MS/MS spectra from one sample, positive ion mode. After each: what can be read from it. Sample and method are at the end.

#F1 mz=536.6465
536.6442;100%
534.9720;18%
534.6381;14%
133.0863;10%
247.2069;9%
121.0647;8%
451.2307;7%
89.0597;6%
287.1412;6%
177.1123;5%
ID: By mass alone: 133.0863 C6H13O3+, 89.0597 C4H9O2+. Possible markers: 133.0863 (polyethylene glycol unit), 89.0597 (polyethylene glycol unit). It comes off at 416 s.

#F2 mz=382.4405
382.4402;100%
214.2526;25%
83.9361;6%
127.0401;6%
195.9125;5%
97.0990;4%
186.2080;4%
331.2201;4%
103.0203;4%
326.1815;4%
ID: Ion formula probably C26H56N+. It comes off at 497 s.

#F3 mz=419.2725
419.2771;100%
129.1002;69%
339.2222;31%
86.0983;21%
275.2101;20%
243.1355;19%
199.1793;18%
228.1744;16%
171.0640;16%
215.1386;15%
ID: Not annotated. It comes off at 435 s.

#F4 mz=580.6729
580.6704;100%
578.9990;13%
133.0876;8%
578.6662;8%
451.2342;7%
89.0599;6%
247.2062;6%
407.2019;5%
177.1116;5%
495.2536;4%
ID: By mass alone: 89.0599 C4H9O2+. Possible markers: 89.0599 (polyethylene glycol unit). It comes off at 416 s.

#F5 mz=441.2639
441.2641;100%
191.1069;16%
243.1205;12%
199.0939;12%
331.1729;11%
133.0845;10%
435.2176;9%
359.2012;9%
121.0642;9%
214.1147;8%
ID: Ion formula probably C27H37O5+. A better scan would help confirm this. It comes off at 426 s.

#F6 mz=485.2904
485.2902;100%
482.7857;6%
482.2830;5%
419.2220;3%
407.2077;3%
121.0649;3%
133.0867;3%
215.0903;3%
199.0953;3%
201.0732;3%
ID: Ion formula probably C22H46O9P+. A better scan would help confirm this. It comes off at 424 s.

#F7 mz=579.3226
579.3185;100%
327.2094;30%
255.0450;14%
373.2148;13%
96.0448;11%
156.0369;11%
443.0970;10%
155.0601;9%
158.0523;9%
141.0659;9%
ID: By mass alone: 96.0448 C5H6NO+. It comes off at 800 s.

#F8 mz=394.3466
394.3465;100% C28H44N+ (precursor)
134.0968;18% C9H12N+
322.2530;5% C23H32N+ (C5H12 lost)
323.2608;5% C23H33N+•
135.0981;2%
379.3141;1%
324.2647;1%
ID: [M+H]+ of C28H43N, probably DODPA, CC(C)(C)CC(C)(C)c1ccc(Nc2ccc(C(C)(C)CC(C)(C)C)cc2)cc1. A better scan would help confirm this. It comes off at 592 s.
Possible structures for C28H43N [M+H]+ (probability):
DODPA, CC(C)(C)CC(C)(C)c1ccc(Nc2ccc(C(C)(C)CC(C)(C)C)cc2)cc1, p=73%
not listed, p=27%

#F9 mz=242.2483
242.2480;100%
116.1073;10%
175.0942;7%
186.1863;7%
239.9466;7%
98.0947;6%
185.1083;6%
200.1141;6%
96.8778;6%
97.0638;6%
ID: Ion formula probably C15H32NO+. It comes off at 438 s.

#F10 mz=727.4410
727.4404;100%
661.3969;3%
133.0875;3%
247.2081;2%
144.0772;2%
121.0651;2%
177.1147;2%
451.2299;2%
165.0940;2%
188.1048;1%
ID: By mass alone: 121.0651 C8H9O+. It comes off at 419 s.

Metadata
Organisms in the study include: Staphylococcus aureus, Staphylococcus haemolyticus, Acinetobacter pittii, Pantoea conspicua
MS platform: maXis
Preparation in this study: 50% MeOH extraction of bacterial isolates; C18 reversed-phase UHPLC, Bruker maXis Impact QTOF, positive mode LC-MS/MS, 5 uL injection.
Sample metadata: extract: 50% methanol; method: C18 reversed phase, positive mode, maXis Impact; material: bacterial isolate extract
Dataset: Metabolome vs Metagenome Project
